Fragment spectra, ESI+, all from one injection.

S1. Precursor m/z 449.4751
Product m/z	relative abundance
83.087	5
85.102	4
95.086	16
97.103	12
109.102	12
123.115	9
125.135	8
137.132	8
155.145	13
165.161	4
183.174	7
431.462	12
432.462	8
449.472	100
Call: Tentative composition C31H61O+. This scan alone may not settle the call. RT 18.7 min.

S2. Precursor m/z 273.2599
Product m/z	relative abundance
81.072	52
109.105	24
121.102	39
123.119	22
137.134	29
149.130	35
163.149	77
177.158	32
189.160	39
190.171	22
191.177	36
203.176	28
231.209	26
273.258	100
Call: The ion is C20H33+. Possibly formed in the source. Much of the strong signal is not assigned to this ion. RT 18.7 min.

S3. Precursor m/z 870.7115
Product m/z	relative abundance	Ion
147.044	2
280.264	4
690.642	10	C44H84NO4+
691.640	5	C48H83O2+
708.652	100	C44H86NO5+
709.655	51
710.660	9
870.706	5	C50H96NO10+ (precursor)
Call: Likely formula C50H95NO10 ([M+H]+, ion C50H96NO10+). Confidence 0.78. RT 18.7 min.

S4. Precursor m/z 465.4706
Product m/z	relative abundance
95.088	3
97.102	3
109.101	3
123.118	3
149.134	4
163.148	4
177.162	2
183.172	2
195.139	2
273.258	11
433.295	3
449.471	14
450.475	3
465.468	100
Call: The ion is C31H61O2+. This ion alone may not settle the call. RT 18.8 min.

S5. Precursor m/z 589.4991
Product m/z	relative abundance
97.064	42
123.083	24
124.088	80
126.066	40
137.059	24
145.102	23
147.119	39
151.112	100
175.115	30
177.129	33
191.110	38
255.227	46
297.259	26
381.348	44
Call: By mass alone: 151.112 C10H15O+, 145.102 C11H13+, 126.066 C5H8N3O+. RT 18.8 min.

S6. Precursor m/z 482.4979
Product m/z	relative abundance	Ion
109.102	2
449.472	24
450.475	5
465.468	100	C31H61O2+ loss of NH3
466.471	38
467.478	11
Call: Likely formula C31H60O2 ([M+NH4]+, ion C31H64NO2+). Confidence 0.77. RT 18.8 min.
Structure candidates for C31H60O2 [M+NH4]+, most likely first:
12,14-Hentriacontanedione, CCCCCCCCCCCCCCCCCC(=O)CC(=O)CCCCCCCCCCC, p=8%
hentriacontane-2,20-dione, CCCCCCCCCCCC(=O)CCCCCCCCCCCCCCCCCC(C)=O, p=5%
hentriacontane-2,18-dione, CCCCCCCCCCCCCC(=O)CCCCCCCCCCCCCCCC(C)=O, p=3%
something else, p=84%

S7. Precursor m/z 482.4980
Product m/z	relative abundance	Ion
449.472	18
450.476	3
465.468	100	C31H61O2+ loss of NH3
466.471	36
467.476	8
Call: Likely formula C31H60O2 ([M+NH4]+, ion C31H64NO2+). Confidence 0.77. RT 18.8 min.
Structure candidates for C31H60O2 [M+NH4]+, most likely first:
12,14-Hentriacontanedione, CCCCCCCCCCCCCCCCCC(=O)CC(=O)CCCCCCCCCCC, p=8%
hentriacontane-2,20-dione, CCCCCCCCCCCC(=O)CCCCCCCCCCCCCCCCCC(C)=O, p=5%
hentriacontane-2,18-dione, CCCCCCCCCCCCCC(=O)CCCCCCCCCCCCCCCC(C)=O, p=3%
something else, p=84%

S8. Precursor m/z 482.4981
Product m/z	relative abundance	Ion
449.472	12
465.468	100	C31H61O2+ loss of NH3
466.470	38
467.475	8
Call: Likely formula C31H60O2 ([M+NH4]+, ion C31H64NO2+). Confidence 0.77. RT 18.8 min.
Structure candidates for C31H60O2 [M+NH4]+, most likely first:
12,14-Hentriacontanedione, CCCCCCCCCCCCCCCCCC(=O)CC(=O)CCCCCCCCCCC, p=8%
hentriacontane-2,20-dione, CCCCCCCCCCCC(=O)CCCCCCCCCCCCCCCCCC(C)=O, p=5%
hentriacontane-2,18-dione, CCCCCCCCCCCCCC(=O)CCCCCCCCCCCCCCCC(C)=O, p=3%
something else, p=84%

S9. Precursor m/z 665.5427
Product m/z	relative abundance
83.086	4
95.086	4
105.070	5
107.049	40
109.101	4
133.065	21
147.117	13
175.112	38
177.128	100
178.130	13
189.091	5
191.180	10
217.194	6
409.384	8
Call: Candidate ion formulas, none certain: C39H74N2O4P+ 0.09. By mass alone: 107.049 C7H7O+. RT 18.9 min.

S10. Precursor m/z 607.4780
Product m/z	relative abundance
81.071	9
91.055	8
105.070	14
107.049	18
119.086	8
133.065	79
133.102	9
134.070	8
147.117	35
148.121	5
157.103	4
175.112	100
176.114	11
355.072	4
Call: By mass alone: 133.102 C10H13+, 119.086 C9H11+, 107.049 C7H7O+, 105.070 C8H9+, 91.055 C7H7+, 81.071 C6H9+. RT 18.9 min.

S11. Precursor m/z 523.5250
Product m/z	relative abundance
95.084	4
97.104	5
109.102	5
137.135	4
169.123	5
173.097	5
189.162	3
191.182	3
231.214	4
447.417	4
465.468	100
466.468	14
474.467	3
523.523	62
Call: Candidate ion formulas, none certain: C33H67N2O2+ 0.23. RT 18.9 min.

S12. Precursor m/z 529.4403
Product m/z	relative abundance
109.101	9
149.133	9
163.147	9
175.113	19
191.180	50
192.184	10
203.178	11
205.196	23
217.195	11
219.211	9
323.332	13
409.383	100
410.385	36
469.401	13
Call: Candidate ion formulas, none certain: C33H57N2O3+ 0.61. If right, neutral C33H56N2O3, [M+H]+. If C33H57N2O3+: fragments: 409.383 C30H49+, 323.332 C22H43O+, 219.211 C16H27+, 217.195 C16H25+, 205.196 C15H25+, 191.180 C14H23+, 109.101 C8H13+. RT 18.9 min.

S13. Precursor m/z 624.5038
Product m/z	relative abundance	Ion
81.071	7	C6H9+
105.071	8	C8H9+
107.050	21	C7H7O+
108.053	3
119.086	3
133.065	56	C9H9O+
133.101	5	C10H13+
134.070	4
147.081	3
147.117	20
175.112	100	C12H15O+
176.116	13
177.126	11
607.472	5	C40H63O4+ loss of NH3
Call: Tentative composition C40H66NO4+. Confidence 0.61. RT 18.9 min.

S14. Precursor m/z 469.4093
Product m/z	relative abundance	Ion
109.101	23	C8H13+
135.117	19
149.133	29
163.149	27
189.165	23
191.180	100	C14H23+
192.183	15
203.180	24
205.195	25	C15H25+
217.195	26	C16H25+
219.211	57	C16H27+
409.383	88	C30H49+ loss of C2H4O2
410.386	30
469.405	69	C32H53O2+ (precursor)
Call: Likely formula C32H52O2 ([M+H]+, ion C32H53O2+). Confidence 0.74. RT 18.9 min.
Structure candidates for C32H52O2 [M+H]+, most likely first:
beta-amyrin acetate, CC(=O)OC1CCC2(C)C(CCC3(C)C2CC=C2C4CC(C)(C)CCC4(C)CCC23C)C1(C)C, p=7%
CC(=O)OC1CCC2(C)C(CCC3(C)C2CC=C2C4C(C)C(C)CCC4(C)CCC23C)C1(C)C, p=7%
something else, p=86%

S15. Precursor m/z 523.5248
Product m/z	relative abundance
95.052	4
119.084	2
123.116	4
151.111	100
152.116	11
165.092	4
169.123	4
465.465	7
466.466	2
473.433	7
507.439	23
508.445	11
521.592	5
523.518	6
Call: Candidate ion formulas, none certain: C33H67N2O2+ 0.24. RT 19.0 min.

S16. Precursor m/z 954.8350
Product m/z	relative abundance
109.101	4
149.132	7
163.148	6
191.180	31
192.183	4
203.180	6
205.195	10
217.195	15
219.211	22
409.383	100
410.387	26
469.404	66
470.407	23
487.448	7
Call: Unassigned. RT 19.0 min.

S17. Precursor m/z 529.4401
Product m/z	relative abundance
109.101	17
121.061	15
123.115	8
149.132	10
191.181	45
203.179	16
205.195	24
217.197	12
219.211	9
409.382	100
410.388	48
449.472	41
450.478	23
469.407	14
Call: By mass alone: 109.101 C8H13+. RT 19.0 min.

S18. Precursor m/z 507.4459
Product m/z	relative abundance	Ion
81.034	3
95.049	4	C6H7O+
133.102	3
151.113	100	C10H15O+
152.116	13
169.122	4	C10H17O2+
489.416	10
490.419	3
507.441	14	C32H59O4+ (precursor)
Call: Tentative composition C32H59O4+. This ion alone may not settle the call. Confidence 0.63. RT 19.0 min.

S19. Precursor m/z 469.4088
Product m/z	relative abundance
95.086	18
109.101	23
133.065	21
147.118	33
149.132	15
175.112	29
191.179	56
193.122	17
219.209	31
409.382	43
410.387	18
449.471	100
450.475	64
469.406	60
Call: Likely formula C32H52O2 ([M+H]+, ion C32H53O2+). RT 19.0 min.

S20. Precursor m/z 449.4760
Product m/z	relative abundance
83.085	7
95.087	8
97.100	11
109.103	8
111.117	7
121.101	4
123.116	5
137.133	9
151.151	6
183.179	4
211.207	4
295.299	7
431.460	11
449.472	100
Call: Mass differences fit H2O to 431.460. By mass alone: 137.133 C10H17+, 111.117 C8H15+, 83.085 C6H11+. RT 19.0 min.

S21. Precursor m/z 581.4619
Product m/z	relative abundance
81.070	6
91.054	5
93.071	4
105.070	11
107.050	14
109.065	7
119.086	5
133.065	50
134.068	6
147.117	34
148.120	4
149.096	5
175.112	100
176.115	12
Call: By mass alone: 109.065 C7H9O+, 107.050 C7H7O+, 105.070 C8H9+, 81.070 C6H9+. RT 19.0 min.

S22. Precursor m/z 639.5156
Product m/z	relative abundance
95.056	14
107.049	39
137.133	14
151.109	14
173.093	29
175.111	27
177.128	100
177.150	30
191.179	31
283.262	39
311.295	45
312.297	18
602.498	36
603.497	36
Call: No annotation. RT 19.0 min.

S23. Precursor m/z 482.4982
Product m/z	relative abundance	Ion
85.102	2
95.086	5	C7H11+
97.102	3
109.102	5	C8H13+
123.117	2
183.175	36	C12H23O+
184.178	4
211.206	32	C14H27O+
212.209	5
447.456	7	C31H59O+ loss of H2O + NH3
449.472	6
465.468	100	C31H61O2+ loss of NH3
466.471	30
467.473	6
Call: Likely formula C31H60O2 ([M+NH4]+, ion C31H64NO2+). Confidence 0.73. RT 19.1 min.
Structure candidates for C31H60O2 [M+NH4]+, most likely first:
12,14-Hentriacontanedione, CCCCCCCCCCCCCCCCCC(=O)CC(=O)CCCCCCCCCCC, p=8%
hentriacontane-2,20-dione, CCCCCCCCCCCC(=O)CCCCCCCCCCCCCCCCCC(C)=O, p=5%
hentriacontane-2,18-dione, CCCCCCCCCCCCCC(=O)CCCCCCCCCCCCCCCC(C)=O, p=3%
something else, p=84%

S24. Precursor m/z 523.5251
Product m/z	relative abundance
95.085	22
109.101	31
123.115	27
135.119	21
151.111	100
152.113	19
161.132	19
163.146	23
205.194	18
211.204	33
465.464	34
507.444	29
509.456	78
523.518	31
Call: Tentative composition C33H67N2O2+. This ion alone may not settle the call. RT 19.1 min.

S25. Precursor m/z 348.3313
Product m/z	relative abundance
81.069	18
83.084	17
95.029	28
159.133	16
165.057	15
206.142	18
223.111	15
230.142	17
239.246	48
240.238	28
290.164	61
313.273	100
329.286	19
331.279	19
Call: By mass alone: 81.069 C6H9+. RT 19.1 min.

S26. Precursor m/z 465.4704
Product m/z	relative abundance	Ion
95.086	19	C7H11+
97.101	14	C7H13+
109.102	24	C8H13+
123.119	11
155.145	12
183.174	80	C12H23O+
191.181	14
211.206	79	C14H27O+
219.209	10
447.453	16
448.458	9
449.470	100
450.476	19
465.466	93	C31H61O2+ (precursor)
Call: The ion is C31H61O2+. Confidence 0.94. RT 19.1 min.

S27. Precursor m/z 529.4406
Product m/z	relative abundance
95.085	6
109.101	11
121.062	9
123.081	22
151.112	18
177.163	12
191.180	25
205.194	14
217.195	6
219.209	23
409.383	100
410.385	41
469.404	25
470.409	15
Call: Candidate ion formulas, none certain: C33H57N2O3+ 0.49. By mass alone: 123.081 C8H11O+, 109.101 C8H13+, 95.085 C7H11+. RT 19.1 min.

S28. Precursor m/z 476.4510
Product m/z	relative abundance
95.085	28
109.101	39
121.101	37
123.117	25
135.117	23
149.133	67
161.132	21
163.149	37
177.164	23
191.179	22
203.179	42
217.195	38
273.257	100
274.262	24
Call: Candidate ion formulas, none certain: C31H58NO2+ 0.59. If C31H58NO2+: fragments: 273.257 C20H33+, 217.195 C16H25+, 191.179 C14H23+, 177.164 C13H21+, 161.132 C12H17+, 109.101 C8H13+, 95.085 C7H11+. RT 19.1 min.

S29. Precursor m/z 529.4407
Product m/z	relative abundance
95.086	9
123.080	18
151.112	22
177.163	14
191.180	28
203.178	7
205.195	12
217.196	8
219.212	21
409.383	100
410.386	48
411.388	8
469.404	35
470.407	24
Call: Candidate ion formulas, none certain: C33H57N2O3+ 0.56. If right, neutral C33H56N2O3, [M+H]+. If C33H57N2O3+: fragment formulas: 469.404 C32H53O2+, 409.383 C30H49+, 217.196 C16H25+, 205.195 C15H25+, 191.180 C14H23+, 177.163 C13H21+, 151.112 C10H15O+, 123.080 C8H11O+, 95.086 C7H11+. RT 19.1 min.

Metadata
Organism: Euphorbia hyssopifolia
Mass spectrometer: Maxis II q-TOF
Preparation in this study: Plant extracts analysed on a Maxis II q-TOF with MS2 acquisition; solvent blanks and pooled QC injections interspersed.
Material: stem
Project: Various plant parts
MassIVE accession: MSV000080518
